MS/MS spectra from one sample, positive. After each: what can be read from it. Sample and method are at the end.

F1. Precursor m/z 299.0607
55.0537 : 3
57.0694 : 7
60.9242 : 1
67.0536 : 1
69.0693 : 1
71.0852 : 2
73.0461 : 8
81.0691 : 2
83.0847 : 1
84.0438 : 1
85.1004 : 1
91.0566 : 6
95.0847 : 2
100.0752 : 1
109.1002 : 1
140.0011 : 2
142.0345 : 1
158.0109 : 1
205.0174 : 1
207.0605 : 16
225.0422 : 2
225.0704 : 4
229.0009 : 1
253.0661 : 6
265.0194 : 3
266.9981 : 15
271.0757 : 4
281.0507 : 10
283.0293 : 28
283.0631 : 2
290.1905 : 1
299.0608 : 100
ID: Fragments with one fitting formula: 95.0847 C7H11+, 85.1004 C6H13+, 83.0847 C6H11+, 81.0691 C6H9+, 71.0852 C5H11+, 69.0693 C5H9+, 57.0694 C4H9+, 55.0537 C4H7+. Retention 116 s.

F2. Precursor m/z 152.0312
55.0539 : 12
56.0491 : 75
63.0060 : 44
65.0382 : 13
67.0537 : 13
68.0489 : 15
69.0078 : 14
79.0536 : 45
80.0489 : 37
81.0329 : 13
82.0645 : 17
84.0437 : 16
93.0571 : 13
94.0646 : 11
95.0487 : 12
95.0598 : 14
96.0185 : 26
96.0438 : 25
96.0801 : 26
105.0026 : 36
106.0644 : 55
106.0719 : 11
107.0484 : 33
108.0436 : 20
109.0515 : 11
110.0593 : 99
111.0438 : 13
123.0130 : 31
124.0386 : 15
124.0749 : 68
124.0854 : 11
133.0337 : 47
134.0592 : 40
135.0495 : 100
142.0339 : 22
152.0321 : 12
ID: Composition C5H7NNaO3+; not identified further. Another ion of the same compound would help confirm this. Much of the strong signal is not assigned to this ion. Retention 116 s.

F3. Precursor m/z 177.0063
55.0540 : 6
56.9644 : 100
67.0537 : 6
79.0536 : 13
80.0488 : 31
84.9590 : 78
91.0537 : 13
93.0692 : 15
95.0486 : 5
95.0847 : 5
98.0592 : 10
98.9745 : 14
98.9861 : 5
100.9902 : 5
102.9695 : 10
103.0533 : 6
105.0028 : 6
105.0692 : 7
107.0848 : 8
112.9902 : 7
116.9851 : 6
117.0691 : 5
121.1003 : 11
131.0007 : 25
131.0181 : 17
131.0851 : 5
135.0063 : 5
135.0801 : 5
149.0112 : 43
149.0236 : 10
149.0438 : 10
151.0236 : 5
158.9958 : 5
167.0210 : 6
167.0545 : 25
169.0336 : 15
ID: Reads as calcium adduct ion (CaC4H9O5+). Retention 116 s.

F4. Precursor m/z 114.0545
53.0383 : 3
54.0335 : 4 C3H4N+ (loss of C2H4O2)
55.0175 : 13 C3H3O+ (loss of C2H5NO)
55.0539 : 11 C4H7+ (loss of CHNO2)
56.0491 : 7 C3H6N+ (loss of C2H2O2)
56.9645 : 4
57.0333 : 3
57.0695 : 8
58.0283 : 9 C2H4NO+ (loss of C3H4O)
58.0647 : 9 C3H8N+ (loss of C2O2)
58.9947 : 5
68.0490 : 100 C4H6N+ (loss of CH2O2)
69.0331 : 5 C4H5O+ (loss of CH3NO)
69.0694 : 12
70.0282 : 12 C3H4NO+ (loss of C2H4O)
70.0646 : 19 C4H8N+ (loss of CO2)
71.0316 : 22
72.0438 : 23 C3H6NO+ (loss of C2H2O)
72.0804 : 3
79.0536 : 9
82.0280 : 2
84.0800 : 6
84.0853 : 2
86.0593 : 19 C4H8NO+ (loss of CO)
86.0707 : 41
86.0958 : 4
96.0272 : 3
96.0439 : 9 C5H6NO+ (loss of H2O)
96.0800 : 9
97.0107 : 16
114.0544 : 86 precursor
ID: Likely formula C5H7NO2 ([M+H]+, ion C5H8NO2+). Retention 116 s.

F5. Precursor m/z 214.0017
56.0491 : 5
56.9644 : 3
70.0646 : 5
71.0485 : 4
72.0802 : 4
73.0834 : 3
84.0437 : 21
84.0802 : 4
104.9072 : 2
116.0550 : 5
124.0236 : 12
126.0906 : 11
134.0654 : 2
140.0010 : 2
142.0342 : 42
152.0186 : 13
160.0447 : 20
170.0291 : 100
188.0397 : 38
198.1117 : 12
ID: Reads as calcium adduct ion (CaC6H8NO5+). A better scan would help confirm this. Retention 117 s.

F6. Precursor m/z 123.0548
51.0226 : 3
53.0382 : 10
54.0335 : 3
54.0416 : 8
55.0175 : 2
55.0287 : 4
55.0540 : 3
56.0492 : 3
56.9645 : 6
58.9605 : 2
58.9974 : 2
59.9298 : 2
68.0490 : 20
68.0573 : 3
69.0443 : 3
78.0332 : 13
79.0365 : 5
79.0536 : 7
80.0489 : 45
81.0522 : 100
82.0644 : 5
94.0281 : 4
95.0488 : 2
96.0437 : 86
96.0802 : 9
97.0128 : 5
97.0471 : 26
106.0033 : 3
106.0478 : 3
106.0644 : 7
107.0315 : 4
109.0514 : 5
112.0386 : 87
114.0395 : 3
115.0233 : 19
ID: Likely formula C6H6N2O ([M+H]+, ion C6H7N2O+). Much of the strong signal is not assigned to this ion. Retention 117 s.

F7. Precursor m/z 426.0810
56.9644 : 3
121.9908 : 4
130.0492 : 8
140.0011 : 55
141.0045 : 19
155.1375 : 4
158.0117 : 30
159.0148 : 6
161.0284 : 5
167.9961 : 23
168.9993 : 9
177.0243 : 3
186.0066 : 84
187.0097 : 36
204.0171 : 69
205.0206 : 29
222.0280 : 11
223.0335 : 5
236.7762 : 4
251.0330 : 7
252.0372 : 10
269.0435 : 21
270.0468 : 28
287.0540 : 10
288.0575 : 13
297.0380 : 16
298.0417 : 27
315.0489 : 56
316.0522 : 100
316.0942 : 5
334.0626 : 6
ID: Neutral losses: C5H7NO3 to 297.0380. Fragments with one fitting formula: 130.0492 C5H8NO3+. Candidate ion formulas, none certain: C13H22N3O9P2+ (100% of fragment height). Retention 118 s.

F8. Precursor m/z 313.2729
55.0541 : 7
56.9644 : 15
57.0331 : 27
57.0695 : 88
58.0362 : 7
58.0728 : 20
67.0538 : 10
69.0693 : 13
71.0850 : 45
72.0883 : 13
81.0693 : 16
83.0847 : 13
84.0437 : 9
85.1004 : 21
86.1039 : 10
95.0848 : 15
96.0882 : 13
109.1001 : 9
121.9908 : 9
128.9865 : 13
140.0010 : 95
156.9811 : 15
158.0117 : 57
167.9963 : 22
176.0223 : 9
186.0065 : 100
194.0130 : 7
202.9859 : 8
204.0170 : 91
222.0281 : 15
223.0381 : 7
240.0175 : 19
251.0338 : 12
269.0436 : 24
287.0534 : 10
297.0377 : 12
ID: Ion formula probably C19H37O3+. Much of the strong signal is not assigned to this ion. Retention 119 s.

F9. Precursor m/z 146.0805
53.0382 : 16 C4H5+ (loss of C2H7NO3)
54.0416 : 19
55.0175 : 17 C3H3O+ (loss of C3H9NO2)
55.0538 : 24 C4H7+ (loss of C2H5NO3)
55.9340 : 28
56.0491 : 34 C3H6N+ (loss of C3H6O3)
56.9643 : 22
57.0332 : 19 C3H5O+ (loss of C3H7NO2)
58.0647 : 17 C3H8N+ (loss of C3H4O3)
58.9946 : 92
70.0646 : 19 C4H8N+ (loss of C2H4O3)
71.0485 : 21 C4H7O+ (loss of C2H5NO2)
72.0439 : 18 C3H6NO+ (loss of C3H6O2)
72.0519 : 23
72.0803 : 12 C4H10N+ (loss of C2H2O3)
80.0489 : 15 C5H6N+ (loss of CH6O3)
81.0329 : 35 C5H5O+ (loss of CH7NO2)
82.0645 : 66 C5H8N+ (loss of CH2O2 + H2O)
83.0485 : 21 C5H7O+ (loss of CH5NO2)
84.0438 : 22 C4H6NO+ (loss of C2H6O2)
84.0801 : 13 C5H10N+ (loss of CH2O3)
84.9590 : 22
85.0278 : 12 C4H5O2+ (loss of C2H7NO)
86.0594 : 27 C4H8NO+ (loss of C2H4O2)
86.9893 : 14
91.0536 : 37
98.0592 : 15 C5H8NO+ (loss of CH4O2)
99.0431 : 18 C5H7O2+ (loss of CH5NO)
100.0208 : 100
100.0467 : 55
100.0750 : 93 C5H10NO+ (loss of CH2O2)
100.1115 : 21
110.0592 : 23 C6H8NO+ (loss of 2 H2O)
118.0643 : 57
128.0699 : 24 C6H10NO2+ (loss of H2O)
146.0805 : 38 precursor
ID: Composition C6H12NO3+; not identified further. A better scan would help confirm this. Retention 119 s.

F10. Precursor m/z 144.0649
53.0383 : 5 C4H5+ (loss of C2H5NO3)
55.0175 : 5 C3H3O+ (loss of C3H7NO2)
55.0539 : 17 C4H7+ (loss of C2H3NO3)
56.0491 : 15 C3H6N+ (loss of C3H4O3)
56.9644 : 5
57.0331 : 2
58.0285 : 3
58.0647 : 4
60.9573 : 11
68.0489 : 4 C4H6N+ (loss of C2H4O3)
69.0331 : 3
69.0694 : 6 C5H9+ (loss of CHNO3)
70.0363 : 3
70.0646 : 51 C4H8N+ (loss of C2H2O3)
72.0802 : 3
74.0597 : 3
80.0488 : 4
81.0329 : 3
81.0696 : 3
84.0438 : 19 C4H6NO+ (loss of C2H4O2)
84.0802 : 10
84.9591 : 2
88.0387 : 6 C3H6NO2+ (loss of C3H4O)
96.0436 : 6 C5H6NO+ (loss of CH4O2)
96.0805 : 2
98.0593 : 73 C5H8NO+ (loss of CH2O2)
98.0957 : 100
102.0543 : 3
113.0463 : 3
114.0544 : 3
115.0535 : 5
117.0699 : 3
126.0542 : 9 C6H8NO2+ (loss of H2O)
126.0903 : 3
129.9849 : 3
144.0648 : 27 precursor
ID: Composition C6H10NO3+; not identified further. Retention 120 s.

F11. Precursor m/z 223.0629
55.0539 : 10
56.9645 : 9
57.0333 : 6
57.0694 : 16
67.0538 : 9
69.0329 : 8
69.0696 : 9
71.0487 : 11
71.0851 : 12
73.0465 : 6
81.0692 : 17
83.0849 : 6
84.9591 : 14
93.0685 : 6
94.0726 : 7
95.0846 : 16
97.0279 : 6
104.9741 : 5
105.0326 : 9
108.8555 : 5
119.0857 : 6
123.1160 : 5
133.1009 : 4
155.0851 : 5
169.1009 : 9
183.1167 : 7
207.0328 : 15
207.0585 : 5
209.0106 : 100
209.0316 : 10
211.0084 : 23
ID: Fragments with one fitting formula: 95.0846 C7H11+, 83.0849 C6H11+, 81.0692 C6H9+, 71.0851 C5H11+, 71.0487 C4H7O+, 69.0696 C5H9+, 69.0329 C4H5O+, 67.0538 C5H7+, 57.0694 C4H9+, 57.0333 C3H5O+, 55.0539 C4H7+. Retention 120 s.

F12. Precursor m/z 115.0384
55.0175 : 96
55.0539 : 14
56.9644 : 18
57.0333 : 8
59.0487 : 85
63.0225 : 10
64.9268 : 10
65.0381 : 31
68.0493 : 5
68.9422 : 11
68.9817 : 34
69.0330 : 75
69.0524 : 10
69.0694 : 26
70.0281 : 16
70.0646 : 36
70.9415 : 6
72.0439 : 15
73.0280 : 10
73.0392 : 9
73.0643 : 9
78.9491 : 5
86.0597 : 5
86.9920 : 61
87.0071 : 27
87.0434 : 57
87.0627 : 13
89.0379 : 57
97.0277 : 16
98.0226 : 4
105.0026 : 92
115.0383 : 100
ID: Neutral losses: CO to 87.0434, C2H4 to 87.0071, CH2O2 to 69.0330, C2H4O2 to 55.0175. Fragments with one fitting formula: 97.0277 C5H5O2+, 87.0434 C4H7O2+, 87.0071 C3H3O3+, 73.0392 C2H5N2O+, 73.0280 C3H5O2+, 70.0281 C3H4NO+, 69.0330 C4H5O+, 65.0381 C5H5+, 63.0225 C5H3+, 59.0487 C3H7O+, 57.0333 C3H5O+, 55.0539 C4H7+, 55.0175 C3H3O+. Retention 120 s.

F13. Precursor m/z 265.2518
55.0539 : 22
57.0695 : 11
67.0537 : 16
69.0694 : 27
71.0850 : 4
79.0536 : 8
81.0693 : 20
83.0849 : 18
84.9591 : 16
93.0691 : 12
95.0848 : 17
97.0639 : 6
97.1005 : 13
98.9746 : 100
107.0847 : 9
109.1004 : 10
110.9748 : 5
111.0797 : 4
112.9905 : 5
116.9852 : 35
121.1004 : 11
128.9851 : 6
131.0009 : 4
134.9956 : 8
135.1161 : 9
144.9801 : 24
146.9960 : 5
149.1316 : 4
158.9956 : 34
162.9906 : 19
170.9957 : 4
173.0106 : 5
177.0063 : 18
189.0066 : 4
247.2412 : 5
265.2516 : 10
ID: Composition C18H33O+; not identified further. Much of the strong signal is not assigned to this ion. Retention 120 s.

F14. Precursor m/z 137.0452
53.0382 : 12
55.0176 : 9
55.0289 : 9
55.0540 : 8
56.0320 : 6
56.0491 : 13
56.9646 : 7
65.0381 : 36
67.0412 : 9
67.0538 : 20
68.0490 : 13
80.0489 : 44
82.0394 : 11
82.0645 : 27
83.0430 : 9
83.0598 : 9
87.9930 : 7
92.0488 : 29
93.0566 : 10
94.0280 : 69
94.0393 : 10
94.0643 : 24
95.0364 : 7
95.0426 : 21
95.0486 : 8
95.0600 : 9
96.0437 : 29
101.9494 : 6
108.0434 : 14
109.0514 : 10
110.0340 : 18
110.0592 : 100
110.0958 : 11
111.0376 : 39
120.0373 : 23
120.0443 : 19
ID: Composition C5H5N4O+; not identified further. A better scan would help confirm this. Much of the strong signal is not assigned to this ion. Retention 120 s.

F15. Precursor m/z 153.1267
53.0383 : 4
55.0175 : 9 C3H3O+ (loss of C7H14)
55.0539 : 41 C4H7+ (loss of C6H10O)
56.9644 : 28
57.0331 : 9 C3H5O+ (loss of C7H12)
60.9572 : 5
65.0381 : 4
67.0537 : 14 C5H7+ (loss of C5H10O)
69.0330 : 8 C4H5O+ (loss of C6H12)
69.0693 : 18 C5H9+ (loss of C5H8O)
77.0379 : 4
79.0536 : 29 C6H7+ (loss of C4H10O)
80.0489 : 6
81.0692 : 8 C6H9+ (loss of C4H8O)
82.0652 : 4
83.0485 : 59 C5H7O+ (loss of C5H10)
84.0436 : 4
84.9590 : 100
88.9519 : 12
91.0535 : 10 C7H7+ (loss of C3H10O)
93.0692 : 20 C7H9+ (loss of C3H8O)
95.0485 : 11 C6H7O+ (loss of C4H10)
97.0070 : 4
97.0641 : 19 C6H9O+ (loss of C4H8)
102.9694 : 13
105.0442 : 4
107.0000 : 5
107.0484 : 10
107.0850 : 9 C8H11+ (loss of C2H6O)
108.0437 : 5
110.0341 : 22
110.0591 : 11
111.0430 : 5
111.0797 : 4
126.0543 : 11
153.1265 : 6 precursor
ID: Likely formula C10H16O ([M+H]+, ion C10H17O+). Retention 120 s.
Chance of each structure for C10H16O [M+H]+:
2,4-Decadienal, CCCCCC=CC=CC=O (0.25)
dec-1-en-4-yn-3-ol, C=CC(O)C#CCCCCC (0.05)
none of these (0.70)

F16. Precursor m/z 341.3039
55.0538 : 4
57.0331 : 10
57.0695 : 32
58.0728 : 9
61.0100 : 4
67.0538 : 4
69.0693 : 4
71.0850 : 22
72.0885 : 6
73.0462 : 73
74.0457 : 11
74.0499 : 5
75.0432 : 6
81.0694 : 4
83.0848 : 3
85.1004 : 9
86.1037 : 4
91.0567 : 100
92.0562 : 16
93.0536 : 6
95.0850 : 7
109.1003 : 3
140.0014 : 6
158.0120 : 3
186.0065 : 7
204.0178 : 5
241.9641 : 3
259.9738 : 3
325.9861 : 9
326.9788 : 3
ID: Composition C21H41O3+; not identified further. A better scan would help confirm this. Much of the strong signal is not assigned to this ion. Retention 120 s.

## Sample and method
Source: Homo sapiens
Acquired on: Orbitrap Fusion Lumos
Preparation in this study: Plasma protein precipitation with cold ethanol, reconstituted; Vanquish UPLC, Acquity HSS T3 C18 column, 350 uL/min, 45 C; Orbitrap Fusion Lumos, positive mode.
This injection: extract: cold ethanol protein precipitation; group: suite 2 material C; material: plasma (NIST RM 8231 suite); method: C18 HSS T3, positive mode
Project: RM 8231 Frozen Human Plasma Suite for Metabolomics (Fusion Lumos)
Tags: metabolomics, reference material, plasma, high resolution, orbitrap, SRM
